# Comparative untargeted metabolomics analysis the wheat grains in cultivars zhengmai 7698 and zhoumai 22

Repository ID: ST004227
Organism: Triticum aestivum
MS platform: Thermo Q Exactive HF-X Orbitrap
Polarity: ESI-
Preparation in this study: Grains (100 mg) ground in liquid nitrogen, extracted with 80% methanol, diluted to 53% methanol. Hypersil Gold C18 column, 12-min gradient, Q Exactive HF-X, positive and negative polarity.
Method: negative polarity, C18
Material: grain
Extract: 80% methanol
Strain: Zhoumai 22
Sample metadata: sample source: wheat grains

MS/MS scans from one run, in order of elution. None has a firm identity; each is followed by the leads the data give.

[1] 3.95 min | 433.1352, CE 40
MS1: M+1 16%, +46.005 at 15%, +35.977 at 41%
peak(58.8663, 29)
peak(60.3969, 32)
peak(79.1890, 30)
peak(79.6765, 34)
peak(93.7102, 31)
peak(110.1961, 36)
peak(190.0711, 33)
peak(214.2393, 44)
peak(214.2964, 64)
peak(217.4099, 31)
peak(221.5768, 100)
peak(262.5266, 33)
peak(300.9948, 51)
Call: Tentative composition C18H25O12-. A better scan would help confirm this. Much of the strong signal is not assigned to this ion.

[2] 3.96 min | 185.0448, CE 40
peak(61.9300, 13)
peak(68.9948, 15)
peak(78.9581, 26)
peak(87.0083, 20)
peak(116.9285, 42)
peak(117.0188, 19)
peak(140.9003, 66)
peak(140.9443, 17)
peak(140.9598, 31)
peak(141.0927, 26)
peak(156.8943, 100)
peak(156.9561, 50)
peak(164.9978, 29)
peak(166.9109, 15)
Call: Unknown. The spectrum may be mixed.

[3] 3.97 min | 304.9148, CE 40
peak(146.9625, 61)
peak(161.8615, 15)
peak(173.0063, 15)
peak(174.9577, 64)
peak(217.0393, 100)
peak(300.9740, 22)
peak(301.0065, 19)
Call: Likely inorganic or metal-containing ion. A better scan would help confirm this. The spectrum may be mixed.

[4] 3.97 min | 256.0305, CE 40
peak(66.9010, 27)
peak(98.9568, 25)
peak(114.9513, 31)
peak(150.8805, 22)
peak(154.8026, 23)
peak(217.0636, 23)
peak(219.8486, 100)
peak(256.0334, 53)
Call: Likely inorganic or metal-containing ion. The spectrum may be mixed.

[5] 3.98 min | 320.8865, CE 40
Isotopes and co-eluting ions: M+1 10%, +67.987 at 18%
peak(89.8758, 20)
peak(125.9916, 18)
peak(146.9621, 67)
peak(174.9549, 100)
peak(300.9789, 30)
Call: Likely inorganic or metal-containing ion.

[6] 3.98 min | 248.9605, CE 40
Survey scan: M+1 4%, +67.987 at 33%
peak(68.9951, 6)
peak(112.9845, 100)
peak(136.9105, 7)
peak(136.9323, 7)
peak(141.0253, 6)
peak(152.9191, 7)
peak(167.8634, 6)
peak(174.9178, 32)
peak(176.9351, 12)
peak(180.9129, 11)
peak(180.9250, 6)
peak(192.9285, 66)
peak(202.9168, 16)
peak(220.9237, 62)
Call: Likely inorganic or metal-containing ion.

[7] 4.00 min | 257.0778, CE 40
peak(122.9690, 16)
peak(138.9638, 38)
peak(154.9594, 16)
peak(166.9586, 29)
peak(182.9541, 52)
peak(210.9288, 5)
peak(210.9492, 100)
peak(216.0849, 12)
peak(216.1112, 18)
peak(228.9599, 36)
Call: Likely inorganic or metal-containing ion. The spectrum may be mixed.

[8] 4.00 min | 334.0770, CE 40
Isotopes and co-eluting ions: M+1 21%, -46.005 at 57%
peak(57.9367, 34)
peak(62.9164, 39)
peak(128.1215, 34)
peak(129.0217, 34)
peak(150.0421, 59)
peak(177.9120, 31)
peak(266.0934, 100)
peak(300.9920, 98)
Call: The ion is C11H13N5NaO6-. This ion alone may not settle the call. Much of the strong signal is not assigned to this ion.

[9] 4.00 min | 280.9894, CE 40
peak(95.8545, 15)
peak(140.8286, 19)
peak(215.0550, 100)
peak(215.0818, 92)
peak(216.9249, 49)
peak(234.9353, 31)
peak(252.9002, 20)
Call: Likely inorganic or metal-containing ion. A better scan would help confirm this. The spectrum may be mixed.

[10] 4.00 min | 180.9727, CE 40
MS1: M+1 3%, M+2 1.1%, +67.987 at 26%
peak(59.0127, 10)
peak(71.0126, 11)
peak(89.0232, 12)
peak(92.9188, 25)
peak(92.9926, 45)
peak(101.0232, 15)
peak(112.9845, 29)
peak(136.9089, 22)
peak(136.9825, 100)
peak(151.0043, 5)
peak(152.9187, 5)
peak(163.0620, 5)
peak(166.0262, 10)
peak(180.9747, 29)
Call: Likely inorganic or metal-containing ion.

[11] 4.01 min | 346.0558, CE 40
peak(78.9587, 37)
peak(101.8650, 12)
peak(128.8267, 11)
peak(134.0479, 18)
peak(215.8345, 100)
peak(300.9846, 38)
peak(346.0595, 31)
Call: Likely formula C10H14N5O7P ([M-H]-, ion C10H13N5O7P-).

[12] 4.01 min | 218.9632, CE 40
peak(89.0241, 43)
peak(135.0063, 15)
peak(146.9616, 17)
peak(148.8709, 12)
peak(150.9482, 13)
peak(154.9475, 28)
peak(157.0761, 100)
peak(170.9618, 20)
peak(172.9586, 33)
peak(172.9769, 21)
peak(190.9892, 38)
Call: Unassigned. The spectrum may be mixed.

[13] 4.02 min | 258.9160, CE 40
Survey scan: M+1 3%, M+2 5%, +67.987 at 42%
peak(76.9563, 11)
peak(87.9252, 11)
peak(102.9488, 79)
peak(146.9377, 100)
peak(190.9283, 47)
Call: Likely inorganic or metal-containing ion.

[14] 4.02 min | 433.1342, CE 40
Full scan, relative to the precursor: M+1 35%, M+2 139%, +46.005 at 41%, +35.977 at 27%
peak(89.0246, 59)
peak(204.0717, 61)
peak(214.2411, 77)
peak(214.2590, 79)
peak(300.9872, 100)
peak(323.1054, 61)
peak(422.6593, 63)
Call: Tentative composition C18H25O12-. A better scan would help confirm this. Much of the strong signal is not assigned to this ion.

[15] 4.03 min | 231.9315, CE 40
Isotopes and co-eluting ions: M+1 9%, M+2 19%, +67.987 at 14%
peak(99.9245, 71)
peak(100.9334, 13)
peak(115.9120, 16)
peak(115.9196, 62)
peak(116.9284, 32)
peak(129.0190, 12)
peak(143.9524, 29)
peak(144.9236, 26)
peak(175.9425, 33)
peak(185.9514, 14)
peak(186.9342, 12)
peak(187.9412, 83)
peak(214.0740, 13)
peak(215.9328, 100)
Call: Likely inorganic or metal-containing ion.

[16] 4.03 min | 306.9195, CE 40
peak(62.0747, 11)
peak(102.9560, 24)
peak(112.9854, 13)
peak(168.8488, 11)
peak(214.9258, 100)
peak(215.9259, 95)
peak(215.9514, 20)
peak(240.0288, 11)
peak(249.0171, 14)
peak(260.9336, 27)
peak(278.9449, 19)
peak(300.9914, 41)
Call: Likely inorganic or metal-containing ion. The spectrum may be mixed.

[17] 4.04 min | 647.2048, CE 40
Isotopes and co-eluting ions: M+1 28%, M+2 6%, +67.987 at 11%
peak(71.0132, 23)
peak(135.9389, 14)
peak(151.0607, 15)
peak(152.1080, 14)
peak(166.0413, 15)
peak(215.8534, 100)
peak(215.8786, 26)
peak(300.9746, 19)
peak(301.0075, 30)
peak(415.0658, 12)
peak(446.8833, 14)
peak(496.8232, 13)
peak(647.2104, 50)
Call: No confident match or formula.

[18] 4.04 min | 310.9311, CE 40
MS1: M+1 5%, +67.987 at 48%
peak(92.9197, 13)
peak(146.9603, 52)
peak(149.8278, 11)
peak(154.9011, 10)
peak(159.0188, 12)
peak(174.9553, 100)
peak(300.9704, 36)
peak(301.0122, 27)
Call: Likely inorganic or metal-containing ion.

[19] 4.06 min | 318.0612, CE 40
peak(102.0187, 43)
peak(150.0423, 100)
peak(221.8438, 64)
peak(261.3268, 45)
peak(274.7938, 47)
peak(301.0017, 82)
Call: Tentative composition C10H13ClN5O5-. A better scan would help confirm this. Much of the strong signal is not assigned to this ion.

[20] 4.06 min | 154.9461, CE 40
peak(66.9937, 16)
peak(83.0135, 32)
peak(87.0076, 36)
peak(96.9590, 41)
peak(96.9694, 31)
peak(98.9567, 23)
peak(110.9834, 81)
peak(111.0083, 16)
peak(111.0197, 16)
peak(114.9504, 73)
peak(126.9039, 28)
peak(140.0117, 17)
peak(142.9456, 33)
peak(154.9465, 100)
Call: Not annotated. The spectrum may be mixed.

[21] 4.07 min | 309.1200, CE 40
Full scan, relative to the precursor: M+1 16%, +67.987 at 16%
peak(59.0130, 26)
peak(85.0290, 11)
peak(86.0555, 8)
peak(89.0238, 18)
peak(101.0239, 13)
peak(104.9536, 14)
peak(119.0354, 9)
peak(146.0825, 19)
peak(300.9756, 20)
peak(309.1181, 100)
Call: Tentative composition C12H21O9-. A better scan would help confirm this.

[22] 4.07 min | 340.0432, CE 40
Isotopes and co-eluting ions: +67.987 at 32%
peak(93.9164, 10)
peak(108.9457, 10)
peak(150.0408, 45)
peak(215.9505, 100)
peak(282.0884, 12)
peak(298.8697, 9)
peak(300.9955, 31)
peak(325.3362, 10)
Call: Tentative composition C10H12ClN5NaO5-. This ion alone may not settle the call. Much of the strong signal is not assigned to this ion.

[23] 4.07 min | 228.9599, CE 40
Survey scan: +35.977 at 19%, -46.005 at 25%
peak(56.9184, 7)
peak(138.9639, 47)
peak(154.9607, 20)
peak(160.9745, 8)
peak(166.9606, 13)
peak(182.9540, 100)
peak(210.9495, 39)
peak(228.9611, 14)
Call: Likely inorganic or metal-containing ion.

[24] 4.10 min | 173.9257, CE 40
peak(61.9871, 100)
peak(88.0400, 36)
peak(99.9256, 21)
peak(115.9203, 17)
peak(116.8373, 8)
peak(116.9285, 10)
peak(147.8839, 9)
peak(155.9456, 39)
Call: Likely inorganic or metal-containing ion. The spectrum may be mixed.

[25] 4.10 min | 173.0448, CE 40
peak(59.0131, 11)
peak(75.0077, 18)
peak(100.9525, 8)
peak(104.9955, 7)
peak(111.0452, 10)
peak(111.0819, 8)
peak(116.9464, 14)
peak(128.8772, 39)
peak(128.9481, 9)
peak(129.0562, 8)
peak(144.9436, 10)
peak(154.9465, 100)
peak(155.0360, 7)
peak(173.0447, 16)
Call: Tentative composition C7H9O5-. Much of the strong signal is not assigned to this ion. The spectrum may be mixed.

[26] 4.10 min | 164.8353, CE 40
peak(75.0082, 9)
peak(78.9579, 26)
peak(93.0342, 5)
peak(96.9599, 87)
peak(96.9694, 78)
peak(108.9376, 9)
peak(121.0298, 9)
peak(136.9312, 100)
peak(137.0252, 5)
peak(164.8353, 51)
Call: Likely inorganic or metal-containing ion. The spectrum may be mixed.

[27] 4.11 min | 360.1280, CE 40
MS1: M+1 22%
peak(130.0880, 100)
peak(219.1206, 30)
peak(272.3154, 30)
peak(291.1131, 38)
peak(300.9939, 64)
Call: Tentative composition C13H23NNaO9-. This ion alone may not settle the call. Much of the strong signal is not assigned to this ion.

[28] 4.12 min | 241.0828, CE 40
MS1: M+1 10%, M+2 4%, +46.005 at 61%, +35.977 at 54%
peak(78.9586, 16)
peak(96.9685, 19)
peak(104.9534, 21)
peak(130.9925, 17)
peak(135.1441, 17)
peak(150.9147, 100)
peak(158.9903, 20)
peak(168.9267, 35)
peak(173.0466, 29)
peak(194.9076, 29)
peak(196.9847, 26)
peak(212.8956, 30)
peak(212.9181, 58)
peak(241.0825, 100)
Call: Likely inorganic or metal-containing ion.

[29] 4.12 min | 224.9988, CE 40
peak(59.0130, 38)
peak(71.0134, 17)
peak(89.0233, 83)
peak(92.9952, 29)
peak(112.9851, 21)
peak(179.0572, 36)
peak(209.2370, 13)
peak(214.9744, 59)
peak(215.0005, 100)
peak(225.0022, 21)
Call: Not annotated. The spectrum may be mixed.
